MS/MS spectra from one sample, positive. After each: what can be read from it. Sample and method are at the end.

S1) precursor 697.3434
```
	697.341|1.000 C33H54NaO14+ precursor
	695.362|0.328
	637.320|0.164
	517.277|0.089 C27H42NaO8+ loss of C6H12O6
	577.294|0.084 C29H46NaO10+ loss of C4H8O4
	635.337|0.063 C32H52NaO11+ loss of CH2O3
	638.327|0.063
	457.257|0.062 C25H38NaO6+
	255.210|0.048 C19H27+
	578.305|0.045
	177.114|0.039
	133.082|0.036
	695.110|0.035
	199.146|0.034
	575.311|0.033
	254.144|0.031
	518.290|0.031
	161.134|0.031
	221.137|0.028 C10H21O5+
	693.337|0.027
	395.252|0.027
	694.355|0.025
	397.228|0.023
	456.285|0.023
	127.140|0.020
	187.144|0.020
	468.974|0.020
	190.118|0.020
```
Tentative composition C33H54NaO14+. This scan alone may not settle the call. Estimated probability 0.76. Retention 363 s.

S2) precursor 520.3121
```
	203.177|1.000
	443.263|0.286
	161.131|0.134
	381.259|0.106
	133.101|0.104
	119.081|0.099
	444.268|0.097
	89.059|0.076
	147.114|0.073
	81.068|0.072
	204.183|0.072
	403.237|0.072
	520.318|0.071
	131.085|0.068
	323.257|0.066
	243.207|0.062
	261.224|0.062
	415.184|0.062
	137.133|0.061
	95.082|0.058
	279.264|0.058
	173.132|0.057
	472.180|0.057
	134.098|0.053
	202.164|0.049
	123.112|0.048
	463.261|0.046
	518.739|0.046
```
Tentative composition C25H46NO10+. Much of the strong signal is not assigned to this ion. Retention 364 s.

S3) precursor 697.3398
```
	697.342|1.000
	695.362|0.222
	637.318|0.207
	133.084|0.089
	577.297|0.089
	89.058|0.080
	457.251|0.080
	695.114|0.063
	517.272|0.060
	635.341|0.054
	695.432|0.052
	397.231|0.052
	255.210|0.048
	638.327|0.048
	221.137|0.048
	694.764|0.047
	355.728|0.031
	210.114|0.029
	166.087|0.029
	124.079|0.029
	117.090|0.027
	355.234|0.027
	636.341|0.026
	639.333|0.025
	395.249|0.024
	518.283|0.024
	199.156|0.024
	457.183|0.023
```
Tentative composition C33H54NaO14+. This scan alone may not settle the call. Retention 364 s.

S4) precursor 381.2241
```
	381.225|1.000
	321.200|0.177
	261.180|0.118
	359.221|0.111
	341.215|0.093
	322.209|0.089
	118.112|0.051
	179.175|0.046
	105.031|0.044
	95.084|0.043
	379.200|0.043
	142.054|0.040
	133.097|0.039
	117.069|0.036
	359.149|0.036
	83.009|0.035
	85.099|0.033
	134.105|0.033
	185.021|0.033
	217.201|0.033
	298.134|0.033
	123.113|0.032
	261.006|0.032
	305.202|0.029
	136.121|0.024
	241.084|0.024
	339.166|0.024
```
Tentative composition C19H34NaO6+. This scan alone may not settle the call. Retention 364 s.

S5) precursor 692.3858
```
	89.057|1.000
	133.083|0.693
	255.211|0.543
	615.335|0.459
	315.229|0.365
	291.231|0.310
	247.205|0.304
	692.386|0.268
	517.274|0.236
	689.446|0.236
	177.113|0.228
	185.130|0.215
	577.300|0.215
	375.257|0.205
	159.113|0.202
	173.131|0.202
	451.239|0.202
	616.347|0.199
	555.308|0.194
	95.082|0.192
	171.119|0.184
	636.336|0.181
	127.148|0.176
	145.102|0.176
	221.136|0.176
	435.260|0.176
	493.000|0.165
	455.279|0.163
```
Tentative composition C33H58NO14+. This scan alone may not settle the call. Retention 364 s.

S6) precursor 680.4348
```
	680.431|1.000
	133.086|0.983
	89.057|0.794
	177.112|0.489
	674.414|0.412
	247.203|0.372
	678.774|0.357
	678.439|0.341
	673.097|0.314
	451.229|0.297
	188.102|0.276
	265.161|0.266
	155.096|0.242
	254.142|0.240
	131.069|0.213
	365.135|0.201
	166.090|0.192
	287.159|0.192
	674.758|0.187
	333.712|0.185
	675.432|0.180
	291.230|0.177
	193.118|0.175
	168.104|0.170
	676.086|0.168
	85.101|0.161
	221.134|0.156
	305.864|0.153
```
Tentative composition C30H67NO13P+. Retention 365 s.

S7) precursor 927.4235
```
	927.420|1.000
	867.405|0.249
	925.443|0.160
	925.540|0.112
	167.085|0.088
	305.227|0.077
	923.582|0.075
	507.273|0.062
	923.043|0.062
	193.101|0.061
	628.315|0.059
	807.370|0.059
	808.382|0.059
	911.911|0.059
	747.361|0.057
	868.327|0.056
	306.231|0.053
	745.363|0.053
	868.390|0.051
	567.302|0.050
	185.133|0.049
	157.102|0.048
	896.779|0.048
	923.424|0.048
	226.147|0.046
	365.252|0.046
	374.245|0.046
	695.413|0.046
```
Tentative composition C43H68NaO20+. This scan alone may not settle the call. Retention 365 s.

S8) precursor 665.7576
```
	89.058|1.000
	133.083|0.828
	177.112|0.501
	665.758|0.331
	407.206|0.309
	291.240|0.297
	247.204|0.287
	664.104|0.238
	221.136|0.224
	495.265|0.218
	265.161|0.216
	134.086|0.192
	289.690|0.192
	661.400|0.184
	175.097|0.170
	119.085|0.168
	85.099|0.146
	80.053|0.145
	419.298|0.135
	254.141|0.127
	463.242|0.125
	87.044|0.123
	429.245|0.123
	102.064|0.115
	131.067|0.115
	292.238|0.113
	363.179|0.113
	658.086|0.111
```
Small ions: 119.085 C9H11+, 87.044 C4H7O2+. Retention 365 s.

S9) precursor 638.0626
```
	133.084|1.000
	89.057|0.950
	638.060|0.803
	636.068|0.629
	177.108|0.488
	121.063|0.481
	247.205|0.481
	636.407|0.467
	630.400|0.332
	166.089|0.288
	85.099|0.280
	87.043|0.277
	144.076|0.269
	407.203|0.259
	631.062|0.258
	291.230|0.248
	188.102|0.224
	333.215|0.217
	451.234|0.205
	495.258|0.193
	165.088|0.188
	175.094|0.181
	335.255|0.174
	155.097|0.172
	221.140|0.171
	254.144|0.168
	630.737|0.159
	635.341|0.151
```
Small ions: 144.076 C5H10N3O2+, 87.043 C4H7O2+. Retention 368 s.

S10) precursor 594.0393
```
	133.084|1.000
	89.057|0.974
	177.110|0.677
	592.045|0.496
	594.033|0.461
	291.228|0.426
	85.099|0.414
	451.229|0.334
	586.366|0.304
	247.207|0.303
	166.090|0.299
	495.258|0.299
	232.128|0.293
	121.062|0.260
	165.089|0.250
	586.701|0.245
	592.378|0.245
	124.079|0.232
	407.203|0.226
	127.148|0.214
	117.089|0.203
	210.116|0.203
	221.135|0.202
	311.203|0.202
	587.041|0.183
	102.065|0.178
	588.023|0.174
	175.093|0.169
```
Small ions: 127.148 C9H19+, 102.065 C3H8N3O+. Retention 368 s.

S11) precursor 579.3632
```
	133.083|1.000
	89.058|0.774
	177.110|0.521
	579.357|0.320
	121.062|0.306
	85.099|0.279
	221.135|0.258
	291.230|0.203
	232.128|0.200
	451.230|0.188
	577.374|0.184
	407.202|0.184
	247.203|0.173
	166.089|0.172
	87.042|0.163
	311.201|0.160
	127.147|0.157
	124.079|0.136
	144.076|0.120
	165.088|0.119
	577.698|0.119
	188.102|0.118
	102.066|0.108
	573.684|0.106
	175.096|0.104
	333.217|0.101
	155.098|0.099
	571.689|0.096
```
Small ions: 127.147 C9H19+. Retention 368 s.

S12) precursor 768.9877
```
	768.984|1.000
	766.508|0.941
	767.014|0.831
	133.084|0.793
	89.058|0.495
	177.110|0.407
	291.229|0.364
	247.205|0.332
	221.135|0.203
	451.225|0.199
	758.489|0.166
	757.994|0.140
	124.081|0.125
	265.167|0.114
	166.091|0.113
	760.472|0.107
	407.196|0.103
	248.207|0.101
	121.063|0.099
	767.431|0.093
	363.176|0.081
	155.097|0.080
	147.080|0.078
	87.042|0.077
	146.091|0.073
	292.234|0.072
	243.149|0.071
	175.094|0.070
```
Small ions: 146.091 C5H12N3O2+. Retention 372 s.

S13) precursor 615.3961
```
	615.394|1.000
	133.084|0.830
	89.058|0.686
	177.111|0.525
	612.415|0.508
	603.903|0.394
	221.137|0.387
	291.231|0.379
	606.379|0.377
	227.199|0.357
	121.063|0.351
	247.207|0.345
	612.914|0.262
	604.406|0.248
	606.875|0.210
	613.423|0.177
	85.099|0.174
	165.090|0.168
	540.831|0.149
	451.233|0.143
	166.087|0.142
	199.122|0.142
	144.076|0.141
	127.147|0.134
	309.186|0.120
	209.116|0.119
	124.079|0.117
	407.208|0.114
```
Tentative composition C29H59O13+. This scan alone may not settle the call. Retention 374 s.

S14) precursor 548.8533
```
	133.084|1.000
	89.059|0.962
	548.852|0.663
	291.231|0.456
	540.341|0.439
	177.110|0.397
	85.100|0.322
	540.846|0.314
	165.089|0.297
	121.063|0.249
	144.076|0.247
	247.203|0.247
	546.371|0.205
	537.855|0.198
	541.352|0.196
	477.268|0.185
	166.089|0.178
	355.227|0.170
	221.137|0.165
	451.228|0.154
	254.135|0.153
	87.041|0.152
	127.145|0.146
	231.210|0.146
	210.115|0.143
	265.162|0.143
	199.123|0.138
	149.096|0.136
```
Small ions: 149.096 C10H13O+, 89.059 C4H9O2+. Possible markers: 89.059 (polyethylene glycol unit). Retention 375 s.

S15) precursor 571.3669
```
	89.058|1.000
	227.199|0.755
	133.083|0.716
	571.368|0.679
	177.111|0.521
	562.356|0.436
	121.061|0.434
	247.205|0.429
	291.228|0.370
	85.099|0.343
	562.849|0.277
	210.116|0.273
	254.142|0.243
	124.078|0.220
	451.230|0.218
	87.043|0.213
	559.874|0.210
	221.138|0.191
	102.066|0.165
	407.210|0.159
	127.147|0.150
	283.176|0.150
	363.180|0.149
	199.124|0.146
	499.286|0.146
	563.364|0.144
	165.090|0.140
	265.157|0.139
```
Composition C27H55O12+; not identified further. This scan alone may not settle the call. Much of the strong signal is not assigned to this ion. Retention 376 s.

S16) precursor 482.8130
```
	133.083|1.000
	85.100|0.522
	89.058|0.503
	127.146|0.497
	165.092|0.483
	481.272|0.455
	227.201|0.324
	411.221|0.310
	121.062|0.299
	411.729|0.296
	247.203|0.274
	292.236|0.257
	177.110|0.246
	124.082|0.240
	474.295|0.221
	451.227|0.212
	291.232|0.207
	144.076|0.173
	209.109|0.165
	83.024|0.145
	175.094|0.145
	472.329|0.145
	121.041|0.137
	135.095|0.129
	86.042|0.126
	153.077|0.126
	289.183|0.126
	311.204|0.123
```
Small ions: 144.076 C5H10N3O2+, 85.100 C6H13+, 83.024 C3H3N2O+. Retention 377 s.

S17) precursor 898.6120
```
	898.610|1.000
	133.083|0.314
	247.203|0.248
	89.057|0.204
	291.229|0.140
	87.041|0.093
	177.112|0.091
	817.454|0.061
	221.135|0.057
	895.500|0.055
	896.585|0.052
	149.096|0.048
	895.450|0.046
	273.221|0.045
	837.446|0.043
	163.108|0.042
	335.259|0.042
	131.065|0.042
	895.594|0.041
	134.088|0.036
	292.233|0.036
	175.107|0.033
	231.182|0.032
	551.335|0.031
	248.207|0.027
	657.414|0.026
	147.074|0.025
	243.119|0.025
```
Tentative composition C45H88NO16+. This scan alone may not settle the call. Retention 377 s.

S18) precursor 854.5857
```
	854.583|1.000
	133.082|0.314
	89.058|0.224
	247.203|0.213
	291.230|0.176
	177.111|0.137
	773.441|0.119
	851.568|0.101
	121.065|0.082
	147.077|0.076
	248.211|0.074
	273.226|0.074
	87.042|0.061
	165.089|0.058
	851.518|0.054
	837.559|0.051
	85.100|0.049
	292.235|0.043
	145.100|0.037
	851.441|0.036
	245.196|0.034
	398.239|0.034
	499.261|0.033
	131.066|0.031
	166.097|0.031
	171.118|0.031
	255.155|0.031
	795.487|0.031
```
Tentative composition C43H84NO15+. This scan alone may not settle the call. Retention 377 s.

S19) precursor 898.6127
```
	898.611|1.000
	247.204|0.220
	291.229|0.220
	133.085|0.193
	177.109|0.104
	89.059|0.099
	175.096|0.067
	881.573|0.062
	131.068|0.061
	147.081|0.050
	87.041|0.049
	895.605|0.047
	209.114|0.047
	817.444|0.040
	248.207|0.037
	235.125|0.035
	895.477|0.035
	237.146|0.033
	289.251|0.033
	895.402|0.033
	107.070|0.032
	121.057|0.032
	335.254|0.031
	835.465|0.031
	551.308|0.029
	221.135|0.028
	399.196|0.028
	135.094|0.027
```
Tentative composition C45H88NO16+. This scan alone may not settle the call. Retention 378 s.

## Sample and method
Source: Homo sapiens
Mass spectrometer: maXis impact HD
This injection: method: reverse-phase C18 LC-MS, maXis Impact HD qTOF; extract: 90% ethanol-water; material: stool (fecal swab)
Dataset: American Gut Phase 1 - Metabolomics
Repository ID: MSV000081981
